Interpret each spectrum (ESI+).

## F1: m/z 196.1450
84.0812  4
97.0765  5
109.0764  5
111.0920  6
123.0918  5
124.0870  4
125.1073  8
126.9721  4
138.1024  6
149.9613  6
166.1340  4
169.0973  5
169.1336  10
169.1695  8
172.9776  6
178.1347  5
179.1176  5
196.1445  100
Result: Ion formula probably C10H18N3O+. RT 29 s.
Assigned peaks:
- 84.0812 C5H10N+ (loss of C5H8N2O)
- 97.0765 C5H9N2+ (loss of C5H9NO)
- 109.0764 C6H9N2+ (loss of C4H9NO)
- 111.0920 C6H11N2+ (loss of C4H7NO)
- 123.0918 C7H11N2+ (loss of C3H7NO)
- 124.0870 C6H10N3+ (loss of C4H8O)
- 125.1073 C7H13N2+ (loss of C3H5NO)
- 138.1024 C7H12N3+ (loss of C3H6O)
- 166.1340 C9H16N3+ (loss of CH2O)
- 169.1336 C9H17N2O+ (loss of HCN)
- 178.1347 C10H16N3+ (loss of H2O)
- 179.1176 C10H15N2O+ (loss of NH3)
- 196.1445 C10H18N3O+ precursor

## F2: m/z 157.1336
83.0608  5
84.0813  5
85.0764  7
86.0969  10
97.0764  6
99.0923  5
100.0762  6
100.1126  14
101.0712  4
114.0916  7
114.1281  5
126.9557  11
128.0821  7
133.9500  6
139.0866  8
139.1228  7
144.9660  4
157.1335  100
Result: Ion formula probably C8H17N2O+. RT 30 s.
Assigned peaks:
- 83.0608 C4H7N2+ (loss of C4H10O)
- 84.0813 C5H10N+ (loss of C3H7NO)
- 85.0764 C4H9N2+ (loss of C4H8O)
- 86.0969 C5H12N+ (loss of C3H5NO)
- 97.0764 C5H9N2+ (loss of C3H8O)
- 99.0923 C5H11N2+ (loss of C3H6O)
- 100.0762 C5H10NO+ (loss of C3H7N)
- 100.1126 C6H14N+ (loss of C2H3NO)
- 101.0712 C4H9N2O+ (loss of C4H8)
- 114.0916 C6H12NO+ (loss of C2H5N)
- 114.1281 C7H16N+ (loss of HNCO)
- 139.1228 C8H15N2+ (loss of H2O)
- 157.1335 C8H17N2O+ precursor

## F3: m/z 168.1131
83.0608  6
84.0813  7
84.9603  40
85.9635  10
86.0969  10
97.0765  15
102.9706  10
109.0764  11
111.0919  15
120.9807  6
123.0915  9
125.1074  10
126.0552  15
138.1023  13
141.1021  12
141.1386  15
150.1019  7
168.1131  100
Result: Ion formula probably C8H14N3O+. RT 30 s.
Assigned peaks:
- 83.0608 C4H7N2+ (loss of C4H7NO)
- 84.0813 C5H10N+ (loss of C3H4N2O)
- 86.0969 C5H12N+ (loss of C3H2N2O)
- 97.0765 C5H9N2+ (loss of C3H5NO)
- 109.0764 C6H9N2+ (loss of C2H5NO)
- 111.0919 C6H11N2+ (loss of C2H3NO)
- 123.0915 C7H11N2+ (loss of CH3NO)
- 125.1074 C7H13N2+ (loss of HNCO)
- 138.1023 C7H12N3+ (loss of CH2O)
- 141.1021 C7H13N2O+ (loss of HCN)
- 168.1131 C8H14N3O+ precursor

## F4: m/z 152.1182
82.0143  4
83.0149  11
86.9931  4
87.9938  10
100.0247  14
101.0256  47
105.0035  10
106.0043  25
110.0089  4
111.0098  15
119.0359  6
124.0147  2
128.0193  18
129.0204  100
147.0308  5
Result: Ion formula probably C8H14N3+. Possibly formed in the source. Some main peaks are unassigned, so the spectrum may be mixed. RT 31 s.

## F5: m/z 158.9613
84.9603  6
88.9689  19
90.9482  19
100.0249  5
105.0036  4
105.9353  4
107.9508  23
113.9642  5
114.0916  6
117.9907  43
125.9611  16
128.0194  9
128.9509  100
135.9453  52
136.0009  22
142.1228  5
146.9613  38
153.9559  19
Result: Likely inorganic or metal-containing ion. RT 31 s.

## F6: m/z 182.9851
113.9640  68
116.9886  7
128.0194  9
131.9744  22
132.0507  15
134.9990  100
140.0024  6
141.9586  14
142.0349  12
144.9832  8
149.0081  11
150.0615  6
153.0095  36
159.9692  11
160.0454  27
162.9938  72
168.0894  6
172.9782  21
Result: Likely inorganic or metal-containing ion. This scan alone may not settle the call. RT 31 s.

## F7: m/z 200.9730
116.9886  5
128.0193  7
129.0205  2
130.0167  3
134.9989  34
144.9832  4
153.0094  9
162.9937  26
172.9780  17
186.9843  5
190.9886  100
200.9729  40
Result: Reads as calcium adduct ion (CaC8H3NO3+). RT 32 s.

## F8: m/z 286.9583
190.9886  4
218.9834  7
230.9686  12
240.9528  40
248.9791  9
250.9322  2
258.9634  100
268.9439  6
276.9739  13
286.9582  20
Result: Likely inorganic or metal-containing ion. RT 33 s.

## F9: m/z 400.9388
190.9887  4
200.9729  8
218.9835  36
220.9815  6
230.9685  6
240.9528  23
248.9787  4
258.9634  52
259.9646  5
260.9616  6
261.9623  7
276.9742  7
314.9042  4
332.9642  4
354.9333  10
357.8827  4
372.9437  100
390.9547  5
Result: Likely inorganic or metal-containing ion. RT 33 s.

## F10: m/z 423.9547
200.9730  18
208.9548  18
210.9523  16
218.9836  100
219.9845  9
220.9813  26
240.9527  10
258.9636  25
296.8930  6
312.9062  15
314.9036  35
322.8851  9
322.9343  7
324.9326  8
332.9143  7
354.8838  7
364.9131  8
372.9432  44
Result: Likely inorganic or metal-containing ion. RT 33 s.

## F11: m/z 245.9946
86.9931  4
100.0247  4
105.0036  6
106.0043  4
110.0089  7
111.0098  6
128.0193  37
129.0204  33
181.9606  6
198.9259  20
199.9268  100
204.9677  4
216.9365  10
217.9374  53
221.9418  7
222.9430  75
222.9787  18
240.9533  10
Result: Likely inorganic or metal-containing ion. RT 33 s.

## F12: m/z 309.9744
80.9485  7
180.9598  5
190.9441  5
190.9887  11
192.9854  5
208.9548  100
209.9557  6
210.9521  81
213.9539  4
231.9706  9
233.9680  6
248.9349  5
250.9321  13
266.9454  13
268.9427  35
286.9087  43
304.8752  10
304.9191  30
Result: Likely inorganic or metal-containing ion. RT 34 s.

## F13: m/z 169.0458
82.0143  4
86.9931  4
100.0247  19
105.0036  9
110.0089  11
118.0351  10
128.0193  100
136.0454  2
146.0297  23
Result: Reads as magnesium adduct ion (MgC5H9N2O3+). RT 34 s.

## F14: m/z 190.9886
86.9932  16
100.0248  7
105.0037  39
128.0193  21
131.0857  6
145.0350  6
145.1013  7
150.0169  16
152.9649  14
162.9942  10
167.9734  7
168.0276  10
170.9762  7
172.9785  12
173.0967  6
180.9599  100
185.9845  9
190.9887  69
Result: Mass differences fit H2O to 172.9785. No confident formula. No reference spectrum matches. RT 34 s.

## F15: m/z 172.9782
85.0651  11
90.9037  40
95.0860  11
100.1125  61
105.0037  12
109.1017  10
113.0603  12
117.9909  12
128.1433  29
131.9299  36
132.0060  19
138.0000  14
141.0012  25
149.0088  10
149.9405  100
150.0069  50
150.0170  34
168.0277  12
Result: No confident formula. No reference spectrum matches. RT 34 s.

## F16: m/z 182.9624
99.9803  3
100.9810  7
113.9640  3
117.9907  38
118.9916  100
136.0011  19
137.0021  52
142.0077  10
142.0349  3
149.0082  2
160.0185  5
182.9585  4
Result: Likely inorganic or metal-containing ion. This scan alone may not settle the call. RT 35 s.

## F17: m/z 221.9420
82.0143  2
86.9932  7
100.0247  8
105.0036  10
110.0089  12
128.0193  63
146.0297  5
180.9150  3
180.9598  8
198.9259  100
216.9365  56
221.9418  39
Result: Likely metal adduct ion. RT 36 s.

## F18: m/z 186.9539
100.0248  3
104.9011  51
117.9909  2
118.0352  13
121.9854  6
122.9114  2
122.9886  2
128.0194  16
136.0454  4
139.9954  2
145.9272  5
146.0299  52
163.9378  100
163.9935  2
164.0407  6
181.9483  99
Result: Likely inorganic or metal-containing ion. RT 36 s.

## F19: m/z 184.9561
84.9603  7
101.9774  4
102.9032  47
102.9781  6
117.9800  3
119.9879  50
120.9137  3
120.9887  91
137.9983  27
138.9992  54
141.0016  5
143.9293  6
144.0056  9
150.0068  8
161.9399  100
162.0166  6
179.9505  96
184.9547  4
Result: Likely inorganic or metal-containing ion. RT 37 s.

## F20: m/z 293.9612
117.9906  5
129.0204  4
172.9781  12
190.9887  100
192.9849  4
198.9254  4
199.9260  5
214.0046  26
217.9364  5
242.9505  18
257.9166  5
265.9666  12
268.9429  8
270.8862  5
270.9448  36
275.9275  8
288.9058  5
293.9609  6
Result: Likely inorganic or metal-containing ion. This scan alone may not settle the call. RT 37 s.

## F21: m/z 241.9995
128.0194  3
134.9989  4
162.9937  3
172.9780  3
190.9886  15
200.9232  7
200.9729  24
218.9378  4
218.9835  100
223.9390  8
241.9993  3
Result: Likely inorganic or metal-containing ion. RT 38 s.

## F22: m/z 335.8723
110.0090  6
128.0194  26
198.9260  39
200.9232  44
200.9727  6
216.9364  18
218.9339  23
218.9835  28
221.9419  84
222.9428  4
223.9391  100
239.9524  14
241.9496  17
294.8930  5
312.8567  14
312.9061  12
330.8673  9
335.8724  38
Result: Likely inorganic or metal-containing ion. RT 38 s.

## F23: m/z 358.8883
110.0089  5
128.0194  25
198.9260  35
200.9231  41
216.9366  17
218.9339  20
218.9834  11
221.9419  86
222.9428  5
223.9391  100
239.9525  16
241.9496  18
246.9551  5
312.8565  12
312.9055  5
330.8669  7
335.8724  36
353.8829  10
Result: Likely inorganic or metal-containing ion. RT 39 s.

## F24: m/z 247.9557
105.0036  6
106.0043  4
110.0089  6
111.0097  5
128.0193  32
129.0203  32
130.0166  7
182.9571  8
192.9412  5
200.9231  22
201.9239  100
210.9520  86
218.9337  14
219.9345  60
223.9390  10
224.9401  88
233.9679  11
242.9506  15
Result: Likely inorganic or metal-containing ion. RT 39 s.

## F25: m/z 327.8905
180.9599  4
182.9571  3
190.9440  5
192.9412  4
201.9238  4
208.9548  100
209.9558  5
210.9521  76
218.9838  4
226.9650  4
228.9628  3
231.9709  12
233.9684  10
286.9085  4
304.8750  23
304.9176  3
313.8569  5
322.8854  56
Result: Likely inorganic or metal-containing ion. RT 40 s.

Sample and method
Source given for the study: environmental samples
Acquired on: Q Exactive
Preparation in this study: XAD resin in situ extraction of marine sediment; methanol elution; LC-MS/MS on Q Exactive.
Extract: XAD resin in situ extraction
Material: marine sediment
Study: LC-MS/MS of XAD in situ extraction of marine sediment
